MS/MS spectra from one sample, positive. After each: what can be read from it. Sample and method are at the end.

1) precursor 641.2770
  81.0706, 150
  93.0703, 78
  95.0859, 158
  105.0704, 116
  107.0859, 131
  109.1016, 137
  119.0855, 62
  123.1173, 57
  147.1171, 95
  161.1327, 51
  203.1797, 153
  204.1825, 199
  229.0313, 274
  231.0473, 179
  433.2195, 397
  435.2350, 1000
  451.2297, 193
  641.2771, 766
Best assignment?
Main product ions: 451.2297 C22H36NaO8+, 435.2350 C22H36NaO7+, 433.2195 C22H34NaO7+, 231.0473 C7H12NaO7+, 229.0313 C7H10NaO7+, 95.0859 C7H11+. Best ion formula, uncertain: C29H46NaO14+. Eluted at 243 s.

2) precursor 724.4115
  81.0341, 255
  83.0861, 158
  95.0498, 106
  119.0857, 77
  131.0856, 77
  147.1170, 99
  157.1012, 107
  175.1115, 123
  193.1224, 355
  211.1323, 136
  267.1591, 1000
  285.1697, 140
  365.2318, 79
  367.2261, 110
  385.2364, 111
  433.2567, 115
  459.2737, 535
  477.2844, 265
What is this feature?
Best ion formula, uncertain: C34H62NO15+. This ion alone may not settle the call. Eluted at 253 s.

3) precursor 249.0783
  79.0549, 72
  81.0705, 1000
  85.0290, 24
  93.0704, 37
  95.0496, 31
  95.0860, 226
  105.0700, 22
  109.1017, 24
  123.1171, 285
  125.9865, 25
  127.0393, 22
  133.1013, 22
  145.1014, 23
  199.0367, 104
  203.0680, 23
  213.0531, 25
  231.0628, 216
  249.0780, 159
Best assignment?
Ranked ion formulas (unconfirmed): C10H17O5S+, score 0.33; C13H14ClN2O+, score 0.21. Small ions: 123.1171 C9H15+, 95.0860 C7H11+, 81.0705 C6H9+, 79.0549 C6H7+. Eluted at 244 s.

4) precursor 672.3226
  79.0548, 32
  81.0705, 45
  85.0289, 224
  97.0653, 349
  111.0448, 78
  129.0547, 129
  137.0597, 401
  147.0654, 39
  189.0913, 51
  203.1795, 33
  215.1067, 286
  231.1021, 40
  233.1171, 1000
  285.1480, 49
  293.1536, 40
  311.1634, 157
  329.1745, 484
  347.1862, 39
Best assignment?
Best ion formula, uncertain: C30H51NNaO14+. This ion alone may not settle the call. Eluted at 245 s.

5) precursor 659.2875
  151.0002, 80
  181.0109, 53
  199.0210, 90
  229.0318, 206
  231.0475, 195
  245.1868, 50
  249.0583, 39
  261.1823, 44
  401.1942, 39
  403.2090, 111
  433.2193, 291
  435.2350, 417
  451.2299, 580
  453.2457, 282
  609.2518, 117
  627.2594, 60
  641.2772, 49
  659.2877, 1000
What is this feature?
Fragments: 451.2299 C22H36NaO8+, 435.2350 C22H36NaO7+. Best ion formula, uncertain: C29H48NaO15+. Eluted at 236 s.

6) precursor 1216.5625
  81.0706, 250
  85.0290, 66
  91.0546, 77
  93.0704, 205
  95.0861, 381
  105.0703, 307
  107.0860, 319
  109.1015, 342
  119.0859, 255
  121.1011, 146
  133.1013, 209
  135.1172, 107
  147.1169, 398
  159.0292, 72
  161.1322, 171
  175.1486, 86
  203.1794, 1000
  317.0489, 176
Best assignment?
Small ions: 147.1169 C11H15+, 133.1013 C10H13+, 119.0859 C9H11+, 109.1015 C8H13+, 107.0860 C8H11+, 105.0703 C8H9+, 95.0861 C7H11+, 81.0706 C6H9+. Eluted at 260 s.

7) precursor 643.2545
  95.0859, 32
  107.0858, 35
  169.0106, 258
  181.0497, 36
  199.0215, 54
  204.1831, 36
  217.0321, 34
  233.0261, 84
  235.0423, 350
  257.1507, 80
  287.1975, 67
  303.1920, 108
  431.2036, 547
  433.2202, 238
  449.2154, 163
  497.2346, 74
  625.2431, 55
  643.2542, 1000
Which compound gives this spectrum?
Small ions: 107.0858 C8H11+, 95.0859 C7H11+. Eluted at 255 s.

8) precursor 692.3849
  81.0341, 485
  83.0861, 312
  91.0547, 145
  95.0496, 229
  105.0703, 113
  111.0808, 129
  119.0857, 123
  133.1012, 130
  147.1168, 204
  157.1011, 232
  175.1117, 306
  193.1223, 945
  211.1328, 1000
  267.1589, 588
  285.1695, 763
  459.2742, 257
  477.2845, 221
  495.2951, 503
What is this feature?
Fragment formulas: 495.2951 C27H43O8+, 285.1695 C15H25O5+, 267.1589 C15H23O4+, 211.1328 C12H19O3+, 193.1223 C12H17O2+, 81.0341 C5H5O+. Probably MGDG 24:4;O4, C33H54O14, as [M+NH4]+. Eluted at 252 s.

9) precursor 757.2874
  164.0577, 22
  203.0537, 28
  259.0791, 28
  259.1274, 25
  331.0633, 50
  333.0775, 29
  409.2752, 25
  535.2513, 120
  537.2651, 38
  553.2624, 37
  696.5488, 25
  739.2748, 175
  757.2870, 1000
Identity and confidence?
C33H50NaO18+; most likely C33H50O18 as [M+Na]+. No structure assigned. This scan alone may not settle the call. Eluted at 260 s.

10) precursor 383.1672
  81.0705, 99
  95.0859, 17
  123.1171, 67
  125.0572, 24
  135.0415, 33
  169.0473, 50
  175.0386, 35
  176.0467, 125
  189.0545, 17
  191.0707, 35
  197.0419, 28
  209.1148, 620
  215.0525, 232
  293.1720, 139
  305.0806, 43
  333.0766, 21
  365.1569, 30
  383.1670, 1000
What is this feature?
C17H28NaO8+; most likely C17H28O8 as [M+Na]+. No structure assigned. This scan alone may not settle the call. Eluted at 256 s.

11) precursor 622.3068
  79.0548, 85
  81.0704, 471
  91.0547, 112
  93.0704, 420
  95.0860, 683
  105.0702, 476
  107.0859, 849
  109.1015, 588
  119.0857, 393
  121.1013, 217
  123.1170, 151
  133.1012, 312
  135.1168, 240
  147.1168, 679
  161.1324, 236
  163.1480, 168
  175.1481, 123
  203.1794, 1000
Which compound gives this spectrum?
Fragment formulas: 203.1794 C15H23+, 147.1168 C11H15+, 107.0859 C8H11+, 95.0860 C7H11+. Best ion formula, uncertain: C28H48NO14+. Eluted at 239 s.

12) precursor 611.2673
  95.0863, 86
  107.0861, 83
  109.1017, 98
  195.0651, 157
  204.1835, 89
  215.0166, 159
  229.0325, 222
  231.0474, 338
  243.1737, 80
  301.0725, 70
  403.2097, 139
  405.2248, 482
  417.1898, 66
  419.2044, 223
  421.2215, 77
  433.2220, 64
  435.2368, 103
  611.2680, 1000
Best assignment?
Precursor loses C6H8O6 to 435.2368. Small ions: 109.1017 C8H13+, 107.0861 C8H11+. Eluted at 243 s.

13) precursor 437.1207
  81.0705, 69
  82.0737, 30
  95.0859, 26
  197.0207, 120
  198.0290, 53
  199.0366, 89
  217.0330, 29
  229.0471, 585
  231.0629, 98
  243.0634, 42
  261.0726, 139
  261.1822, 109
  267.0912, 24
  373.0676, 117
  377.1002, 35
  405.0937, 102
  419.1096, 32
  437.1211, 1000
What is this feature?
C22H22NaO8+; most likely C22H22O8 as [M+Na]+. No structure assigned. Eluted at 249 s.

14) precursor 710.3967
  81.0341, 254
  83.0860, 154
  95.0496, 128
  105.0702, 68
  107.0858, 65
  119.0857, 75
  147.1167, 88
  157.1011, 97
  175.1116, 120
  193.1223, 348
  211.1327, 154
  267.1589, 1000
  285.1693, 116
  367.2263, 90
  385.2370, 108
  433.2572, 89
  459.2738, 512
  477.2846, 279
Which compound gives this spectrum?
Small ions: 157.1011 C12H13+, 147.1167 C11H15+, 119.0857 C9H11+, 107.0858 C8H11+, 105.0702 C8H9+, 95.0496 C6H7O+, 83.0860 C6H11+, 81.0341 C5H5O+. Eluted at 236 s.

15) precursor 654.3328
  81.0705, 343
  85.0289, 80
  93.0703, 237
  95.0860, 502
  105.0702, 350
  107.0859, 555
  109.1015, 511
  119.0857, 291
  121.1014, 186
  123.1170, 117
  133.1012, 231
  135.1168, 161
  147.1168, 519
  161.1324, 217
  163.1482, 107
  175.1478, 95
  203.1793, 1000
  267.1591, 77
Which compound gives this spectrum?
Fragment formulas: 203.1793 C15H23+, 147.1168 C11H15+, 109.1015 C8H13+, 107.0859 C8H11+, 105.0702 C8H9+, 95.0860 C7H11+. C29H52NO15+; most likely C29H48O15 as [M+NH4]+. No structure assigned. Eluted at 238 s.

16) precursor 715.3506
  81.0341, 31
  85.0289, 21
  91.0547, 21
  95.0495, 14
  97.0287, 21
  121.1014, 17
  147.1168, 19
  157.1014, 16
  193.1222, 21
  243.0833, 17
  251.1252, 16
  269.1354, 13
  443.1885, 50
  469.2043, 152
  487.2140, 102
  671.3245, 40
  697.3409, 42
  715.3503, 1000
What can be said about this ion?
Fragments: 697.3409 C33H54NaO14+, 469.2043 C21H34NaO10+, 443.1885 C19H32NaO10+. Best ion formula, uncertain: C33H56NaO15+. Eluted at 236 s.

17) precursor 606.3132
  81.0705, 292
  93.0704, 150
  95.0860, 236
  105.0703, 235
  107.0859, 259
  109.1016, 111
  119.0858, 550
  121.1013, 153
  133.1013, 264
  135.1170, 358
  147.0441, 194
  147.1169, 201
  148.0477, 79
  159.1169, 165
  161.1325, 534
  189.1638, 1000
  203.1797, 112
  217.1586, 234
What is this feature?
Peaks explained: 189.1638 C14H21+, 161.1325 C12H17+, 135.1170 C10H15+, 133.1013 C10H13+, 119.0858 C9H11+, 81.0705 C6H9+. Best ion formula, uncertain: C28H48NO13+. Eluted at 260 s.

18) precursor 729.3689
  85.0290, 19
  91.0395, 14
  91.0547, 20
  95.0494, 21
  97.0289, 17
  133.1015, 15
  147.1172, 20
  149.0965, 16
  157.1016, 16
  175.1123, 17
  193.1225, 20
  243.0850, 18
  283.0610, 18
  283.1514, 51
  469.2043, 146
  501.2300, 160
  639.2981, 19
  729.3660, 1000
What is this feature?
Peaks explained: 501.2300 C22H38NaO11+, 469.2043 C21H34NaO10+. Best ion formula, uncertain: C34H58NaO15+. Eluted at 251 s.

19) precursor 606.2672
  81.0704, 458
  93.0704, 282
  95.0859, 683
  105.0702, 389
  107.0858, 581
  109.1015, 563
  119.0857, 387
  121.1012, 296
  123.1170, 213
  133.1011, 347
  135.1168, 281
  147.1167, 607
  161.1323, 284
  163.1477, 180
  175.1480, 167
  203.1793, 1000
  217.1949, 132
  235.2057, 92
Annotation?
Ranked ion formulas (unconfirmed): C32H41NNaO9+, score 0.10. Small ions: 147.1167 C11H15+, 133.1011 C10H13+, 119.0857 C9H11+, 109.1015 C8H13+, 107.0858 C8H11+, 105.0702 C8H9+, 95.0859 C7H11+, 81.0704 C6H9+. Eluted at 255 s.

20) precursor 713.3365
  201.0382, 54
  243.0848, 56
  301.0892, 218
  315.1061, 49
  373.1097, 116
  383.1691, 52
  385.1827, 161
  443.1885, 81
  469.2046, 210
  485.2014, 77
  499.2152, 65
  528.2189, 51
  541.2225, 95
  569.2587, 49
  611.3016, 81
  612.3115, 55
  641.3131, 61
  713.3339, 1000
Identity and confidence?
Best ion formula, uncertain: C33H54NaO15+. This ion alone may not settle the call. Eluted at 258 s.

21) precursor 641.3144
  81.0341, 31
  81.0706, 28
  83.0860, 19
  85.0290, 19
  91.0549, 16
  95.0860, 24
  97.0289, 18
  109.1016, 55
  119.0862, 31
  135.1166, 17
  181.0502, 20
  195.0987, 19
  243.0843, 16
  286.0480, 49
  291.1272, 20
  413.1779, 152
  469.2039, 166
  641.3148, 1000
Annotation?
Small ions: 119.0862 C9H11+, 109.1016 C8H13+, 97.0289 C5H5O2+, 95.0860 C7H11+, 85.0290 C4H5O2+, 83.0860 C6H11+, 81.0706 C6H9+, 81.0341 C5H5O+. Eluted at 258 s.

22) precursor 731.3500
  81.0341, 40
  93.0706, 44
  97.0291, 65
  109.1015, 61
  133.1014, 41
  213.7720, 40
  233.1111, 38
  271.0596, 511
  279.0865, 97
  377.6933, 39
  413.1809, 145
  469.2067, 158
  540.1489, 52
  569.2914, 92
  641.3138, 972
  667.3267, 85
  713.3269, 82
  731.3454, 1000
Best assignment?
Ranked ion formulas (unconfirmed): C39H52N2NaO10+, score 0.11. Small ions: 109.1015 C8H13+, 97.0291 C5H5O2+. Eluted at 241 s.

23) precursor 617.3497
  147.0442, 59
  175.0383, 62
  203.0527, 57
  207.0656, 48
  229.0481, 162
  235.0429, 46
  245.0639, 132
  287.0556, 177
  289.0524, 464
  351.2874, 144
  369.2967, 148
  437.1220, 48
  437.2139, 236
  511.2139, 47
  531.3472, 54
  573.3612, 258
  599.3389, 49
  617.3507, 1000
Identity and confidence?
Peaks explained: 573.3612 C28H54NaO10+, 351.2874 C20H40NaO3+, 245.0639 C8H14NaO7+, 203.0527 C6H12NaO6+, 175.0383 C10H7O3+, 147.0442 C9H7O2+. Best ion formula, uncertain: C29H54NaO12+. Eluted at 244 s.

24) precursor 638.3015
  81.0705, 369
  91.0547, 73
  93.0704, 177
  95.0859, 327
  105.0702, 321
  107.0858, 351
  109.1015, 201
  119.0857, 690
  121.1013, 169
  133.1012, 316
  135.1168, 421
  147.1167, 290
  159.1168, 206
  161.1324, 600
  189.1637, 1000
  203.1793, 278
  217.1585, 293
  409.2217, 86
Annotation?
Peaks explained: 189.1637 C14H21+, 161.1324 C12H17+, 119.0857 C9H11+. C28H48NO15+; most likely C28H44O15 as [M+NH4]+. No structure assigned. Eluted at 254 s.

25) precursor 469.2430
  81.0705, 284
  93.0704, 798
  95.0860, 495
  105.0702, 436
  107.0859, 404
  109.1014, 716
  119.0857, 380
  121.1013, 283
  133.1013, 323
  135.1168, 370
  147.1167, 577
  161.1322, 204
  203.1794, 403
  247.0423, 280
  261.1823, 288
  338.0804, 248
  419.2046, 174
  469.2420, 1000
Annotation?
Best ion formula, uncertain: C24H37O9+. This ion alone may not settle the call. Eluted at 251 s.

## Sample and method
Organism: Stachytarpheta cayennensis
Acquired on: Q Exactive
Preparation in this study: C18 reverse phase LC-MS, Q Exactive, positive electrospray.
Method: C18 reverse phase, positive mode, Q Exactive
Material: plant
Latitude and longitude as deposited: 21.62 N, 158.02 W
Extract: methanol-water (4:1)
Dataset: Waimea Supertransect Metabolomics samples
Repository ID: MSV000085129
